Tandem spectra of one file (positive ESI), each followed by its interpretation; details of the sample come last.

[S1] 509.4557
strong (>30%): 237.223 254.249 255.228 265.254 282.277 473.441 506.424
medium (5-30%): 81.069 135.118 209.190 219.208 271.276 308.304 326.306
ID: Best ion formula, uncertain: C32H61O4+. Elutes at 9.7 min.

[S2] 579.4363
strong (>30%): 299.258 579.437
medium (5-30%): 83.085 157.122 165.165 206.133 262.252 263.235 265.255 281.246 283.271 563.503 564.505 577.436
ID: Low-mass fragments fit 83.085 C6H11+. Elutes at 9.8 min.

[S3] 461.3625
strong (>30%): 311.295 [C20H39O2+]
medium (5-30%): 105.069 111.118 [C8H15+] 121.102 [C9H13+] 123.116 133.060 153.113 181.163 247.242 [C18H31+] 248.243 265.253 [C18H33O+] 312.296 459.295 459.382
ID: Best ion formula, uncertain: C29H49O4+. Elutes at 8.9 min.
Ranked candidates for C29H48O4 [M+H]+: Lexacalcitol, C=C1C(=CC=C2CCCC3(C)C2CCC3C(C)OCCCC(O)(CC)CC)CC(O)CC1O: 0.34; something else: 0.66

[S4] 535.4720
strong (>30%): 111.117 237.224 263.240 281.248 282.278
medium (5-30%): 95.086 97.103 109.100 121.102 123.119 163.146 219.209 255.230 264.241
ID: Ion formula C34H63O4+; adduct and structure open. Some main peaks are unassigned, so the spectrum may be mixed. Elutes at 9.8 min.

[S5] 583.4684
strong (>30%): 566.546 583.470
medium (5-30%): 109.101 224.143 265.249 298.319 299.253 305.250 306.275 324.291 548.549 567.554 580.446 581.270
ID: Low-mass fragments fit 109.101 C8H13+. Elutes at 10.0 min.

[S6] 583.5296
strong (>30%): 255.231 271.229 283.265 [C18H35O2+] 311.296 [C20H39O2+]
medium (5-30%): 135.119 149.134 [C11H17+] 219.210 237.222 [C16H29O+] 256.233 265.255 284.263 301.215 305.244 312.300
ID: Ion C36H71O5+, likely [M+H]+ of C36H70O5; structure open. Elutes at 10.1 min.
Ranked candidates for C36H70O5 [M+H]+: 12-(12-hydroxyoctadecanoyloxy)octadecanoic acid, CCCCCCC(O)CCCCCCCCCCC(=O)OC(CCCCCC)CCCCCCCCCCC(=O)O: 0.14; 2-(2-hexadecanoyloxyethoxy)ethyl hexadecanoate, CCCCCCCCCCCCCCCC(=O)OCCOCCOC(=O)CCCCCCCCCCCCCCC: 0.14; 12-(7-hydroxyoctadecanoyloxy)octadecanoic acid, CCCCCCCCCCCC(O)CCCCCC(=O)OC(CCCCCC)CCCCCCCCCCC(=O)O: 0.05; 4-(12-hydroxyoctadecanoyloxy)octadecanoic acid, CCCCCCCCCCCCCCC(CCC(=O)O)OC(=O)CCCCCCCCCCC(O)CCCCCC: 0.03; 2-(12-hydroxyoctadecanoyloxy)octadecanoic acid, CCCCCCCCCCCCCCCCC(OC(=O)CCCCCCCCCCC(O)CCCCCC)C(=O)O: 0.03; something else: 0.61

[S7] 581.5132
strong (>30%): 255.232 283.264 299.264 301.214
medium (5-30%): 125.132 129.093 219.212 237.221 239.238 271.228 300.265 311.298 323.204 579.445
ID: Best ion formula, uncertain: C36H69O5+. Elutes at 10.0 min.

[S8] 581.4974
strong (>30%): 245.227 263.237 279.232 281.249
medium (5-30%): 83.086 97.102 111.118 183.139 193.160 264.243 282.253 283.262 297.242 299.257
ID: Low-mass fragments fit 111.118 C8H15+, 83.086 C6H11+. Elutes at 9.3 min.

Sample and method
Organism or sample type: Homo sapiens
Instrument: maXis impact HD
Method: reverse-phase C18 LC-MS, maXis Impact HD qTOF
Material: stool (fecal swab)
Extract: 90% ethanol-water
Data set: American Gut Phase 1 - Metabolomics
Keywords: human, stool, fecal, metabolome
MassIVE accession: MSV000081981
